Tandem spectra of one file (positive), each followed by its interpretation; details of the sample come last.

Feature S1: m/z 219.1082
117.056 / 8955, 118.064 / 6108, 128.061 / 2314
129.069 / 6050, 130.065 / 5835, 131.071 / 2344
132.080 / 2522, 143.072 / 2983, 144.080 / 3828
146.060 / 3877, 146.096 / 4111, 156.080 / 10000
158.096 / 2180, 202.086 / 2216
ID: C12H15N2O2+; most likely C12H14N2O2 as [M+H]+. No structure assigned. Confidence 0.72. It comes off at 3.1 min.
Peak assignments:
  118.064 C8H8N+ (loss of C4H7NO2)
  129.069 C10H9+ (loss of C2H6N2O2)
  130.065 C9H8N+ (loss of C3H7NO2)
  132.080 C9H10N+ (loss of C3H5NO2)
  144.080 C10H10N+ (loss of C2H5NO2)
  146.060 C9H8NO+ (loss of C3H7NO)
  146.096 C10H12N+ (loss of C2H3NO2)
  156.080 C11H10N+ (loss of CH5NO2)
  158.096 C11H12N+ (loss of CH3NO2)
  202.086 C12H12NO2+ (loss of NH3)

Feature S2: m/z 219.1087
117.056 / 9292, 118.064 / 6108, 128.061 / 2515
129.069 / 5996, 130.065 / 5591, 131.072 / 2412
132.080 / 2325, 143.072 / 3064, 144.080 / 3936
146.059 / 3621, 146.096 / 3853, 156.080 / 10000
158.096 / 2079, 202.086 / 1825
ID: C12H15N2O2+; most likely C12H14N2O2 as [M+H]+. No structure assigned. Likely class: Indoles and derivatives. Confidence 0.75. It comes off at 3.2 min.
Peak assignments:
  118.064 C8H8N+ (loss of C4H7NO2)
  129.069 C10H9+ (loss of C2H6N2O2)
  130.065 C9H8N+ (loss of C3H7NO2)
  132.080 C9H10N+ (loss of C3H5NO2)
  144.080 C10H10N+ (loss of C2H5NO2)
  146.059 C9H8NO+ (loss of C3H7NO)
  146.096 C10H12N+ (loss of C2H3NO2)
  156.080 C11H10N+ (loss of CH5NO2)
  158.096 C11H12N+ (loss of CH3NO2)
  202.086 C12H12NO2+ (loss of NH3)

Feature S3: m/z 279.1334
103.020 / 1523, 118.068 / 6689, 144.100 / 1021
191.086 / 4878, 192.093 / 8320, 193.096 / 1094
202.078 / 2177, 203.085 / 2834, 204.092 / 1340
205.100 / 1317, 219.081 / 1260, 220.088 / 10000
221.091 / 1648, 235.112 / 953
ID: Tentative formulas, best first: C11H23N2O4S+ 0.22. It comes off at 3.3 min.

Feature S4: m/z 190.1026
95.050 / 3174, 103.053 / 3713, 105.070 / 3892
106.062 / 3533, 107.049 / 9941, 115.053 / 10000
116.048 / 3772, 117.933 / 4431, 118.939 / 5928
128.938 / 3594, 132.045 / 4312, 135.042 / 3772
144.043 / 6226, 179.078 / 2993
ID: Unassigned. It comes off at 3.4 min.

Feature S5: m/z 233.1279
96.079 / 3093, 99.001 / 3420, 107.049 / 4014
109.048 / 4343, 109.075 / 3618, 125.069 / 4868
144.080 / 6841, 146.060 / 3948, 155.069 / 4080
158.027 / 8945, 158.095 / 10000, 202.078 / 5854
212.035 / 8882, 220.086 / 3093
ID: Best ion formula, uncertain: C13H17N2O2+. Another ion of the same compound would help confirm this. Some main peaks are unassigned, so the spectrum may be mixed. It comes off at 3.4 min.

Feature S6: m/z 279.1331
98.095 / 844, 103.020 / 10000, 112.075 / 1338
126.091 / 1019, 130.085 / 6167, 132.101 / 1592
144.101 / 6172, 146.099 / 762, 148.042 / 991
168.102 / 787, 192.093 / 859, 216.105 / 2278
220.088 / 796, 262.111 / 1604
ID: Small ions: 98.095 C6H12N+. Tentative formulas, best first: C11H23N2O4S+ 0.09. It comes off at 3.4 min.

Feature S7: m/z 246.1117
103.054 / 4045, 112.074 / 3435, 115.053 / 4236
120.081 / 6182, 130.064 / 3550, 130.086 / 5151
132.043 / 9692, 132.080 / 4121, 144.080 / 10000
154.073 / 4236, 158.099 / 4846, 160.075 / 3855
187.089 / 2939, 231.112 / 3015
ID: Best ion formula, uncertain: C14H16NO3+. Confidence 0.57. It comes off at 3.5 min.
Peak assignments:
  103.054 C8H7+ (loss of C6H9NO3)
  112.074 C6H10NO+ (loss of C8H6O2)
  115.053 C9H7+ (loss of C5H9NO3)
  120.081 C8H10N+ (loss of C6H6O3)
  130.064 C9H8N+ (loss of C5H8O3)
  130.086 C6H12NO2+ (loss of C8H4O)
  132.043 C8H6NO+ (loss of C6H10O2)
  132.080 C9H10N+ (loss of C5H6O3)
  144.080 C10H10N+ (loss of C4H6O3)
  160.075 C10H10NO+ (loss of C4H6O2)

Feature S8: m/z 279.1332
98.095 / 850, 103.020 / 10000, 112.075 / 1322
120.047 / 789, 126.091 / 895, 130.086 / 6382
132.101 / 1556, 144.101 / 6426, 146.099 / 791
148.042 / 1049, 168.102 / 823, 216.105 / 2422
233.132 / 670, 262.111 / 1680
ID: Small ions: 98.095 C6H12N+. Tentative formulas, best first: C11H23N2O4S+ 0.44. It comes off at 3.5 min.

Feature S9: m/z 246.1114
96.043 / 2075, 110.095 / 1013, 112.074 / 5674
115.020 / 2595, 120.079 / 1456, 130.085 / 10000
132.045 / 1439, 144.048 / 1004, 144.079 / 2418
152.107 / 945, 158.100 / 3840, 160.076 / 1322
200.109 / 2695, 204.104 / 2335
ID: Best ion formula, uncertain: C14H16NO3+. A better scan would help confirm this. Confidence 0.90. It comes off at 3.5 min.
Peak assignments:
  96.043 C5H6NO+ (loss of C9H10O2)
  110.095 C7H12N+ (loss of C7H4O3)
  112.074 C6H10NO+ (loss of C8H6O2)
  120.079 C8H10N+ (loss of C6H6O3)
  130.085 C6H12NO2+ (loss of C8H4O)
  132.045 C8H6NO+ (loss of C6H10O2)
  144.079 C10H10N+ (loss of C4H6O3)
  160.076 C10H10NO+ (loss of C4H6O2)

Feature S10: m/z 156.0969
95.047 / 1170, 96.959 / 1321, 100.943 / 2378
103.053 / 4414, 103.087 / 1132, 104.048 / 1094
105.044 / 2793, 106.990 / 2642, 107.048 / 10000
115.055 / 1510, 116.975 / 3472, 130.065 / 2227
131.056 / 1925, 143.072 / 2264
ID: Small ions: 103.087 C4H11N2O+. It comes off at 3.7 min.

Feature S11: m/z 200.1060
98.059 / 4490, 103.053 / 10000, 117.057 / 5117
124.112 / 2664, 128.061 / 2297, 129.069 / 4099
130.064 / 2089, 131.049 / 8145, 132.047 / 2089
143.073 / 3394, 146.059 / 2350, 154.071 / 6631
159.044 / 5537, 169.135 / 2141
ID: Best ion formula, uncertain: C13H14NO+. Confidence 0.68. It comes off at 3.8 min.
Peak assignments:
  98.059 C5H8NO+ (loss of C8H6)
  103.053 C8H7+ (loss of C5H7NO)
  129.069 C10H9+ (loss of C3H5NO)
  130.064 C9H8N+ (loss of C4H6O)
  131.049 C9H7O+ (loss of C4H7N)
  146.059 C9H8NO+ (loss of C4H6)

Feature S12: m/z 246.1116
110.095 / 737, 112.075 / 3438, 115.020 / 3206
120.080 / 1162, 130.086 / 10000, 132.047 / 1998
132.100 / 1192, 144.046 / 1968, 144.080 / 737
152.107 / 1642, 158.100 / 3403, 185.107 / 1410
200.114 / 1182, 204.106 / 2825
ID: Best ion formula, uncertain: C14H16NO3+. A better scan would help confirm this. It comes off at 3.8 min.

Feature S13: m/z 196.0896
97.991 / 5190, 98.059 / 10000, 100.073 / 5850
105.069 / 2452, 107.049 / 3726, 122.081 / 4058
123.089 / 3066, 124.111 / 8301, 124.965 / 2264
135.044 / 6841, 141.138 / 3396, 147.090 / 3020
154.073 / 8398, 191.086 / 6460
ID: No annotation. It comes off at 3.9 min.

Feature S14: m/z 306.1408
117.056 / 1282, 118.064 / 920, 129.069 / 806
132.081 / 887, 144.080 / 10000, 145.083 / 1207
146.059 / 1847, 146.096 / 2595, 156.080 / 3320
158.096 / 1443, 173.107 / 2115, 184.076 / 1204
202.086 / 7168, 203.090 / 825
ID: Best ion formula, uncertain: C15H20N3O4+. Confidence 0.56. It comes off at 4.0 min.
Peak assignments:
  118.064 C8H8N+ (loss of C7H12N2O4)
  129.069 C10H9+ (loss of C5H11N3O4)
  132.081 C9H10N+ (loss of C6H10N2O4)
  144.080 C10H10N+ (loss of C5H10N2O4)
  146.059 C9H8NO+ (loss of C6H12N2O3)
  146.096 C10H12N+ (loss of C5H8N2O4)
  156.080 C11H10N+ (loss of C4H10N2O4)
  158.096 C11H12N+ (loss of C4H8N2O4)
  173.107 C11H13N2+ (loss of C4H7NO4)
  184.076 C12H10NO+ (loss of C3H10N2O3)
  202.086 C12H12NO2+ (loss of C3H8N2O2)
Chance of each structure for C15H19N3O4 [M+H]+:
  CC(c1c[nH]c2ccccc12)C(NC(=O)C(N)CO)C(=O)O (in silico), p=12%
  not listed, p=88%

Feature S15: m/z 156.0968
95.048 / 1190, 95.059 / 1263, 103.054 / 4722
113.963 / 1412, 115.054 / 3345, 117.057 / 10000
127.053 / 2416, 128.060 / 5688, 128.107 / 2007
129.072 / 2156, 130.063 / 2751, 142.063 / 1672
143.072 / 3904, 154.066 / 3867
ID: No annotation. It comes off at 4.0 min.

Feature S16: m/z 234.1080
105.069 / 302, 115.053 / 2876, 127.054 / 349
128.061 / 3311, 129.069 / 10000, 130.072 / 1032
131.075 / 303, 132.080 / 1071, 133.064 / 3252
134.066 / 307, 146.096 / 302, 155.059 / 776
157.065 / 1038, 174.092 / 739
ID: Best ion formula, uncertain: C13H16NO3+. A better scan would help confirm this. Confidence 0.62. It comes off at 4.0 min.
Peak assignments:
  115.053 C9H7+ (loss of C4H9NO3)
  129.069 C10H9+ (loss of C3H7NO3)
  132.080 C9H10N+ (loss of C4H6O3)
  133.064 C9H9O+ (loss of C4H7NO2)
  157.065 C11H9O+ (loss of C2H7NO2)
  174.092 C11H12NO+ (loss of C2H4O2)

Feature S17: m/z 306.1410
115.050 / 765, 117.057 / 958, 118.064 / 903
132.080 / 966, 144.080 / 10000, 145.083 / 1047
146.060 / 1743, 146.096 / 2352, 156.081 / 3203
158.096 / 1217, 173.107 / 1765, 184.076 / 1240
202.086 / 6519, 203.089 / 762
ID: Best ion formula, uncertain: C15H20N3O4+. Confidence 0.56. It comes off at 4.1 min.
Peak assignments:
  115.050 C4H7N2O2+ (loss of C11H13NO2)
  118.064 C8H8N+ (loss of C7H12N2O4)
  132.080 C9H10N+ (loss of C6H10N2O4)
  144.080 C10H10N+ (loss of C5H10N2O4)
  146.060 C9H8NO+ (loss of C6H12N2O3)
  146.096 C10H12N+ (loss of C5H8N2O4)
  156.081 C11H10N+ (loss of C4H10N2O4)
  158.096 C11H12N+ (loss of C4H8N2O4)
  173.107 C11H13N2+ (loss of C4H7NO4)
  184.076 C12H10NO+ (loss of C3H10N2O3)
  202.086 C12H12NO2+ (loss of C3H8N2O2)
Chance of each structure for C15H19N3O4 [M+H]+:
  CC(c1c[nH]c2ccccc12)C(NC(=O)C(N)CO)C(=O)O (in silico), p=12%
  not listed, p=88%

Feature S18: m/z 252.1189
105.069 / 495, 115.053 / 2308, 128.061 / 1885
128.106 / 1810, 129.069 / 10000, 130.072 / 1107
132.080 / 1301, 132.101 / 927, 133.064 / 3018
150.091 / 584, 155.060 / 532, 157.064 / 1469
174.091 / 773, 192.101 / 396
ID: Best ion formula, uncertain: C13H18NO4+. Another ion of the same compound would help confirm this. Confidence 0.71. It comes off at 4.1 min.
Peak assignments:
  105.069 C8H9+ (loss of C5H9NO4)
  115.053 C9H7+ (loss of C4H11NO4)
  128.106 C7H14NO+ (loss of C6H4O3)
  129.069 C10H9+ (loss of C3H9NO4)
  132.080 C9H10N+ (loss of C4H8O4)
  132.101 C6H14NO2+ (loss of C7H4O2)
  133.064 C9H9O+ (loss of C4H9NO3)
  150.091 C9H12NO+ (loss of C4H6O3)
  157.064 C11H9O+ (loss of C2H9NO3)
  174.091 C11H12NO+ (loss of C2H6O3)

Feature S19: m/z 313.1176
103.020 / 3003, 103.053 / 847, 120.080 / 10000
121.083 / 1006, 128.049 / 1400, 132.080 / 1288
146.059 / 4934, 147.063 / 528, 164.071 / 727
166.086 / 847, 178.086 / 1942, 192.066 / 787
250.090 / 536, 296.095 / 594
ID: C14H21N2O4S+; most likely C14H20N2O4S as [M+H]+. No structure assigned. Confidence 0.78. It comes off at 4.1 min.
Peak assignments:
  103.020 C4H7OS+
  103.053 C8H7+
  120.080 C8H10N+ (loss of C6H11NO4S)
  128.049 C9H6N+ (loss of C5H15NO4S)
  132.080 C9H10N+ (loss of C5H11NO4S)
  146.059 C9H8NO+ (loss of C5H13NO3S)
  164.071 C9H10NO2+ (loss of C5H11NO2S)
  166.086 C9H12NO2+ (loss of C5H9NO2S)
  178.086 C10H12NO2+ (loss of C4H9NO2S)
  250.090 C13H16NO2S+ (loss of CH5NO2)
  296.095 C14H18NO4S+ (loss of NH3)
Chance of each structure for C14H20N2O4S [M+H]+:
  CSCC(N)C(O)C(=O)NC(Cc1ccccc1)C(=O)O (in silico), p=10%
  not listed, p=90%

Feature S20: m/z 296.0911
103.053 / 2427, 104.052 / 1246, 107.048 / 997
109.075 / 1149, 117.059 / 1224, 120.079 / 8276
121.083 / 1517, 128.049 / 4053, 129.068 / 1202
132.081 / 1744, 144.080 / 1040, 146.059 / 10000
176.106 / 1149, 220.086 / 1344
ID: Small ions: 144.080 C10H10N+. It comes off at 4.1 min.

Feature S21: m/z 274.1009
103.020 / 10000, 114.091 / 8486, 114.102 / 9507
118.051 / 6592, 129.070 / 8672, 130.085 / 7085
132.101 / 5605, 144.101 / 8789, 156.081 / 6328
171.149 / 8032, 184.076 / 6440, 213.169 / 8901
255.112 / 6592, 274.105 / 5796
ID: No annotation. It comes off at 4.1 min.

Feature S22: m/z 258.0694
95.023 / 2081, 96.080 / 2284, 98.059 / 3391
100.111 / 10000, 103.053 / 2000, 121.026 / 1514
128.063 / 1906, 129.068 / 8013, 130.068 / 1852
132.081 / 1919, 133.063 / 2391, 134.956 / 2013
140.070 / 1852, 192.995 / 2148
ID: No annotation. It comes off at 4.2 min.

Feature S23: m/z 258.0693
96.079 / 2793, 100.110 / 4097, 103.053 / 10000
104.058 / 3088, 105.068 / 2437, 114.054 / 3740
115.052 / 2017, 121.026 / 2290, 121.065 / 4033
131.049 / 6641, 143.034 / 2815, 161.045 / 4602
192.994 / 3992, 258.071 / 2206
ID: Small ions: 100.110 C6H14N+. Tentative formulas, best first: C9H12N3O6+ 0.32. It comes off at 4.3 min.

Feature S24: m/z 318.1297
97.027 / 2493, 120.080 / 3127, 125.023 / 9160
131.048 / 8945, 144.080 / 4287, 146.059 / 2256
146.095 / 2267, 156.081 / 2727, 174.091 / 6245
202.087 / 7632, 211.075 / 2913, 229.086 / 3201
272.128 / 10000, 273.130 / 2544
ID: Probably not a sample metabolite as such: calcium adduct ion, CaC17H26OS+. Confidence 0.57. It comes off at 4.4 min.

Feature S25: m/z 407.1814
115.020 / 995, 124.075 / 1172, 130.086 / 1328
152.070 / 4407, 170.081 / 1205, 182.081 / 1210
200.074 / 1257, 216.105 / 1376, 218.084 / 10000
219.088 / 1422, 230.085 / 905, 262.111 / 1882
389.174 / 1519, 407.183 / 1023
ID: Precursor loses H2O to 389.174. Tentative formulas, best first: C17H31N2O7S+ 0.27. It comes off at 4.4 min.

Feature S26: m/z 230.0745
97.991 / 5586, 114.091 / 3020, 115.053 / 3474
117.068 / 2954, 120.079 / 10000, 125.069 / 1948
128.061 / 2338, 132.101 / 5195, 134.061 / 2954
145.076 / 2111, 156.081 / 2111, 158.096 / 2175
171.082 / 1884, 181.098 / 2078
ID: Best ion formula, uncertain: C11H13NNaO3+. Another ion of the same compound would help confirm this. It comes off at 4.5 min.

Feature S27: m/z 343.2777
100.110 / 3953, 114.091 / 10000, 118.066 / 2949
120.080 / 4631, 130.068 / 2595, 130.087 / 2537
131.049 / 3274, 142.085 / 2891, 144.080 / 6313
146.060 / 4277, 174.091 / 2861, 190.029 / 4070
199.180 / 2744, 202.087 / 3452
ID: Small ions: 100.110 C6H14N+. It comes off at 4.6 min.

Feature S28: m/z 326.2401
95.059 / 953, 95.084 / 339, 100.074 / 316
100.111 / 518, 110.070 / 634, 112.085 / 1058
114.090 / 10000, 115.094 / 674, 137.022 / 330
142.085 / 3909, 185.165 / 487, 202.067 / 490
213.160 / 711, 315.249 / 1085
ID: Small ions: 100.111 C6H14N+. Tentative formulas, best first: C17H32N3O3+ 0.20. It comes off at 4.8 min.

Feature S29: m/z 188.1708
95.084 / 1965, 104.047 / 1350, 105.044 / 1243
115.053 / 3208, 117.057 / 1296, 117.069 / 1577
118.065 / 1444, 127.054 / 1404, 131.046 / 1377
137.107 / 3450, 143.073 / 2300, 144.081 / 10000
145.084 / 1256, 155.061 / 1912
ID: No confident match or formula. It comes off at 4.8 min.

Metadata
Species: Photorhabdus or Xenorhabdus
Acquired on: impact
Preparation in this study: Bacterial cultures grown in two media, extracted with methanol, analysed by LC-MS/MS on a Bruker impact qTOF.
Material: bacterial culture extract
Extract: methanol
Method: Bruker impact qTOF LC-MS/MS
Title: PhotoXeno Thai screen
